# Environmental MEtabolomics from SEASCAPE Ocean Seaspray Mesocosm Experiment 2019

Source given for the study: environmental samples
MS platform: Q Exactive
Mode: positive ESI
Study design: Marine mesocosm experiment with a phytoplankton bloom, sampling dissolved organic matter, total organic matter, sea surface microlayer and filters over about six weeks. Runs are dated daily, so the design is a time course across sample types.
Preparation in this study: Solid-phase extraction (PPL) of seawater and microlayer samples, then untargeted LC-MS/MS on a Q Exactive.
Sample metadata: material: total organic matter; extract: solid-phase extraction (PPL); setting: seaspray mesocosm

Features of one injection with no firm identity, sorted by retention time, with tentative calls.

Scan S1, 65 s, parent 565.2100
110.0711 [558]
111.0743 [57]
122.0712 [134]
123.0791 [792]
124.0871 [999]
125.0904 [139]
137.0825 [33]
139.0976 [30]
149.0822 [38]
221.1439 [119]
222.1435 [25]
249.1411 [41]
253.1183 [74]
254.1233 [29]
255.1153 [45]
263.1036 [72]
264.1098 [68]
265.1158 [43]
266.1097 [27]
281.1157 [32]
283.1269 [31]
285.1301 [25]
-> By mass alone: 124.0871 C6H10N3+, 122.0712 C6H8N3+, 110.0711 C5H8N3+. Commonly read as 110.0711 (histidine immonium), though other structures fit.

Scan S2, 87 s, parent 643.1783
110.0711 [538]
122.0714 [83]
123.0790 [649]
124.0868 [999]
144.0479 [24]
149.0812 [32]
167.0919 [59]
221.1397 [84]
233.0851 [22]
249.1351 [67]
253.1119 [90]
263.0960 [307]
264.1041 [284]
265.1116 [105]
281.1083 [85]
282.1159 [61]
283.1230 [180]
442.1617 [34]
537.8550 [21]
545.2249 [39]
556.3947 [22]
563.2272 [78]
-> By mass alone: 124.0868 C6H10N3+, 122.0714 C6H8N3+, 110.0711 C5H8N3+. Commonly read as 110.0711 (histidine immonium), though other structures fit.

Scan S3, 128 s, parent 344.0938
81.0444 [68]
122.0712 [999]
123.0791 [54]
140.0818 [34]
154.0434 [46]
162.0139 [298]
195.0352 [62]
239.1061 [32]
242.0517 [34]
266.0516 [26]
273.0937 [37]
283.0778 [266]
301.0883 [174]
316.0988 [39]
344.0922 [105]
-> Precursor loses HNCO to 301.0883. By mass alone: 122.0712 C6H8N3+, 81.0444 C4H5N2+.

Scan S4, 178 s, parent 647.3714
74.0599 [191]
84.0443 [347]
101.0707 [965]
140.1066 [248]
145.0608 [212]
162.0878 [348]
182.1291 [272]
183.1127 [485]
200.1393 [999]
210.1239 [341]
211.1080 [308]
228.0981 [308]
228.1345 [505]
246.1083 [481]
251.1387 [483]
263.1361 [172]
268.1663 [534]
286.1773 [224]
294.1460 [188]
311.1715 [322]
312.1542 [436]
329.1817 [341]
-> By mass alone: 145.0608 C5H9N2O3+, 140.1066 C8H14NO+, 101.0707 C4H9N2O+, 84.0443 C4H6NO+, 74.0599 C3H8NO+. Commonly read as 84.0443 (glutamate or glutamine fragment), though other structures fit.

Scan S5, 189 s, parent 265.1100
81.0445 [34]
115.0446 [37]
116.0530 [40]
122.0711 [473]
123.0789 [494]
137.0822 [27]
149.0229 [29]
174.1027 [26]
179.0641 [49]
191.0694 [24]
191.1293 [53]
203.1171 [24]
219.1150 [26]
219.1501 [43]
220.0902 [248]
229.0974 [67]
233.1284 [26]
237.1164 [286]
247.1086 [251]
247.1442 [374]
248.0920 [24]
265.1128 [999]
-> By mass alone: 174.1027 C10H12N3+, 137.0822 C6H9N4+, 122.0711 C6H8N3+, 81.0445 C4H5N2+.

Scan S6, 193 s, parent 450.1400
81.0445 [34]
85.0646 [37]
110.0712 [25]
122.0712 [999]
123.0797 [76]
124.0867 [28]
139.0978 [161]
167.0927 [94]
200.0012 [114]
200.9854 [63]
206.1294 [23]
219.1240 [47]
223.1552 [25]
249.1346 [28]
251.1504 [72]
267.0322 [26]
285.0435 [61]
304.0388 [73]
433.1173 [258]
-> By mass alone: 167.0927 C7H11N4O+, 139.0978 C6H11N4+, 122.0712 C6H8N3+.

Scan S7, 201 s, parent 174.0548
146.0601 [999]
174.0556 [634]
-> [M+H]+ of C10H7NO2, probably 2-quinolinecarboxylic acid, O=C(O)c1ccc2ccccc2n1.
Possible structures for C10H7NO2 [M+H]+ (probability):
  2-quinolinecarboxylic acid, O=C(O)c1ccc2ccccc2n1 0.71
  not listed 0.29
Peaks:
  146.0601 C9H8NO+
  174.0556 precursor

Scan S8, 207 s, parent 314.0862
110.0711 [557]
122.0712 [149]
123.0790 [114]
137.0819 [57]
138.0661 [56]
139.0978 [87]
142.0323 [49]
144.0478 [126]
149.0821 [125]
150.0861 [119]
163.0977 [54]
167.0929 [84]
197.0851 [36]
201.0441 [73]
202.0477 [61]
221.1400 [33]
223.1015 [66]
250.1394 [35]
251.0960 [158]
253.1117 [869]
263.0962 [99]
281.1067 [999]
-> By mass alone: 167.0929 C7H11N4O+, 163.0977 C8H11N4+, 149.0821 C7H9N4+, 139.0978 C6H11N4+, 138.0661 C6H8N3O+, 137.0819 C6H9N4+, 122.0712 C6H8N3+, 110.0711 C5H8N3+. Commonly read as 110.0711 (histidine immonium), though other structures fit.

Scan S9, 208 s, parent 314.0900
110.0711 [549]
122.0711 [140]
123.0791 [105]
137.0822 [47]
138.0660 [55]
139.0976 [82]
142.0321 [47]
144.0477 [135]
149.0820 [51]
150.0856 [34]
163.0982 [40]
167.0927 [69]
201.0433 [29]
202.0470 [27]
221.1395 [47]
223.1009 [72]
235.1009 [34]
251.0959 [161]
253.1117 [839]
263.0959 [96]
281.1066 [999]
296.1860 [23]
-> By mass alone: 167.0927 C7H11N4O+, 149.0820 C7H9N4+, 139.0976 C6H11N4+, 138.0660 C6H8N3O+, 122.0711 C6H8N3+, 110.0711 C5H8N3+. Commonly read as 110.0711 (histidine immonium), though other structures fit.

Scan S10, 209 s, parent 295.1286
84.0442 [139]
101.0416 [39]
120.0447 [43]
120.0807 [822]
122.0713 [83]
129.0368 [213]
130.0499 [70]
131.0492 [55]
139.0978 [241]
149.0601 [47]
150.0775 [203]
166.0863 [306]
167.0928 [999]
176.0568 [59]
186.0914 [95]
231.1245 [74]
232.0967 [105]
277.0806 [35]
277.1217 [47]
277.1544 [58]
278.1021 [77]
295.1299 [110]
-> Composition C14H19N2O5+; not identified further.

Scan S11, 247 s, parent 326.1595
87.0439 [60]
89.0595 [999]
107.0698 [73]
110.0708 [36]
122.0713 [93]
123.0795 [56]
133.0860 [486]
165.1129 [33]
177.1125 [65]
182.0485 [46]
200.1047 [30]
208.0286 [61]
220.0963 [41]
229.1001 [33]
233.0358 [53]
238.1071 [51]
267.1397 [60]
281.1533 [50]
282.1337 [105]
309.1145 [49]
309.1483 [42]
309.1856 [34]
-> Ion formula probably C16H24NO6+.
Peaks:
  87.0439 C4H7O2+
  89.0595 C4H9O2+
  107.0698 C4H11O3+
  123.0795 C8H11O+
  133.0860 C6H13O3+
  177.1125 C8H17O4+
  220.0963 C12H14NO3+
  238.1071 C12H16NO4+
  282.1337 C14H20NO5+

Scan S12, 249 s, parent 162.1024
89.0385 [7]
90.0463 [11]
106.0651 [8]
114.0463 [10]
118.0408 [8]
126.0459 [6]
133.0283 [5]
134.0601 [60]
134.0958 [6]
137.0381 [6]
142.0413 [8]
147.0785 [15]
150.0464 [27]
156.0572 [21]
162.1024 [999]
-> By mass alone: 106.0651 C7H8N+, 89.0385 C7H5+.

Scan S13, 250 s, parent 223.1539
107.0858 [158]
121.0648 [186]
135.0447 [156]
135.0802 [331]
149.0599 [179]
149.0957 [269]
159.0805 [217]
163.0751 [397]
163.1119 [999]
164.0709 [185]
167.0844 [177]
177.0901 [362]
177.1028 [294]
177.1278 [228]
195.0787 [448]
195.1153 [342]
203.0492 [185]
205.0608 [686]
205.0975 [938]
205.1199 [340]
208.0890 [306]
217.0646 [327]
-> Ion formula probably C10H23O5+. The call may need more than this one scan.

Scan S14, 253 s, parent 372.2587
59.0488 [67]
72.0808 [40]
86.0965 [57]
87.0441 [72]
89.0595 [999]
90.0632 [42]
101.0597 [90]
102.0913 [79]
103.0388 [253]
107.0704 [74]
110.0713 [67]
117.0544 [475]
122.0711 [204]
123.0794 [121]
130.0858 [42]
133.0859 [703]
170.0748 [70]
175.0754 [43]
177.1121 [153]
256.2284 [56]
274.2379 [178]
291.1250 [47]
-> C16H38NO8+; most likely C16H34O8 as [M+NH4]+. No structure assigned.
Peaks:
  59.0488 C3H7O+
  87.0441 C4H7O2+
  89.0595 C4H9O2+
  101.0597 C5H9O2+
  103.0388 C4H7O3+
  107.0704 C4H11O3+
  117.0544 C5H9O3+
  123.0794 C8H11O+
  133.0859 C6H13O3+
  175.0754 C11H11O2+
  177.1121 C8H17O4+
  274.2379 C15H32NO3+

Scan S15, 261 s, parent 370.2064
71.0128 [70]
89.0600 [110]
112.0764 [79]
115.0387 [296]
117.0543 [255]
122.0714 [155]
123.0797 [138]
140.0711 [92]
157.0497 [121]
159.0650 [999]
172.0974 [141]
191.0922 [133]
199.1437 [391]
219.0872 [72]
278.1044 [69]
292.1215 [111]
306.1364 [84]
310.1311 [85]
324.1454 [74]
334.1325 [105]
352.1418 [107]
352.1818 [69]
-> By mass alone: 159.0650 C7H11O4+, 157.0497 C7H9O4+, 122.0714 C6H8N3+, 117.0543 C5H9O3+, 115.0387 C5H7O3+, 89.0600 C4H9O2+, 71.0128 C3H3O2+.

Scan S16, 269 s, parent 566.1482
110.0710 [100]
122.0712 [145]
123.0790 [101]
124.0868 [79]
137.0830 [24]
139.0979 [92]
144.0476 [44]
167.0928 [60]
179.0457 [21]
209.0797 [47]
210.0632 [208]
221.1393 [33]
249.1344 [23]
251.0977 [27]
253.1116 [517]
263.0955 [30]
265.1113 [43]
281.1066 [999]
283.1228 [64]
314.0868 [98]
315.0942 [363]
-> By mass alone: 167.0928 C7H11N4O+, 139.0979 C6H11N4+, 124.0868 C6H10N3+, 122.0712 C6H8N3+, 110.0710 C5H8N3+.

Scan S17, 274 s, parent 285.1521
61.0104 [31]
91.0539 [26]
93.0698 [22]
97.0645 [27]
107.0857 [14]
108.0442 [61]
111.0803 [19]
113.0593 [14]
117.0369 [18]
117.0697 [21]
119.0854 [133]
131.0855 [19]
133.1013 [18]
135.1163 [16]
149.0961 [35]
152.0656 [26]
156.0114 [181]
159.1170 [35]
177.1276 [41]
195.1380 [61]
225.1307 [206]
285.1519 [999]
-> Ion formula probably C15H25O3S+. This scan alone may not settle the call.
Peaks:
  61.0104 C2H5S+
  91.0539 C7H7+
  93.0698 C7H9+
  97.0645 C6H9O+
  107.0857 C8H11+
  111.0803 C7H11O+
  113.0593 C6H9O2+
  117.0369 C5H9OS+
  117.0697 C9H9+
  119.0854 C9H11+
  131.0855 C10H11+
  133.1013 C10H13+
  135.1163 C10H15+
  149.0961 C10H13O+
  152.0656 C9H12S+•
  159.1170 C12H15+
  177.1276 C12H17O+
  195.1380 C12H19O2+
  225.1307 C13H21OS+
  285.1519 precursor

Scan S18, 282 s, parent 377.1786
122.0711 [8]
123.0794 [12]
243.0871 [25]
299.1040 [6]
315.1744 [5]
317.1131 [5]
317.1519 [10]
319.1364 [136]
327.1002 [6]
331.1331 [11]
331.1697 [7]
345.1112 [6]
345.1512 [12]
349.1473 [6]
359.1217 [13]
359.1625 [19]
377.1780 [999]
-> C15H30NaO9+; most likely C15H30O9 as [M+Na]+. No structure assigned. Likely class: Carboxylic acids and derivatives. This ion alone may not settle the call.
Peaks:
  123.0794 C8H11O+
  319.1364 C12H24NaO8+
  345.1512 C14H26NaO8+
  349.1473 C13H26NaO9+
  377.1780 precursor

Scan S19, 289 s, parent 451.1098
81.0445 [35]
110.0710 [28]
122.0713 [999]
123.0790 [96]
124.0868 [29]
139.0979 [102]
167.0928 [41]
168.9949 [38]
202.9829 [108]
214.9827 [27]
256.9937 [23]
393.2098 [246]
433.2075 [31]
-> By mass alone: 139.0979 C6H11N4+, 122.0713 C6H8N3+. Candidate ion formulas, none certain: C19H23N4O5S2+ (78% of fragment height).

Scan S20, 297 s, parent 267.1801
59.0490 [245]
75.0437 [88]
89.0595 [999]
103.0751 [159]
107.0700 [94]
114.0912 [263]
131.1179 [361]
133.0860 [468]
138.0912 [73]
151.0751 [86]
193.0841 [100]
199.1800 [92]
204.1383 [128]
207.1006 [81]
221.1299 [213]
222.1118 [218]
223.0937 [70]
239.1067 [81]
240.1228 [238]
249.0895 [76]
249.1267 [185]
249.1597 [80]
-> Ion formula probably C12H27O6+. This scan alone may not settle the call.
Peaks:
  59.0490 C3H7O+
  75.0437 C3H7O2+
  89.0595 C4H9O2+
  103.0751 C5H11O2+
  107.0700 C4H11O3+
  133.0860 C6H13O3+
  151.0751 C9H11O2+

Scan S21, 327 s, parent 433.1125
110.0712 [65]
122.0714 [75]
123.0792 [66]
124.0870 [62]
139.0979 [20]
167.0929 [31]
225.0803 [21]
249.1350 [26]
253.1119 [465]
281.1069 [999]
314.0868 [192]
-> By mass alone: 124.0870 C6H10N3+, 122.0714 C6H8N3+, 110.0712 C5H8N3+.

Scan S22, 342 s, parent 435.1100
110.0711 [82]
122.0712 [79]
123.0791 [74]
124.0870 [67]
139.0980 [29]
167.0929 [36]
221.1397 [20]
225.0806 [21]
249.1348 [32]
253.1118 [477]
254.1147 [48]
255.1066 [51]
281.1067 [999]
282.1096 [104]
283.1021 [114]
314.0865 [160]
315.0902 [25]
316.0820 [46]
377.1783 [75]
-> By mass alone: 124.0870 C6H10N3+, 122.0712 C6H8N3+, 110.0711 C5H8N3+. Candidate ion formulas, none certain: C15H24N4O7PS+ (95% of fragment height).
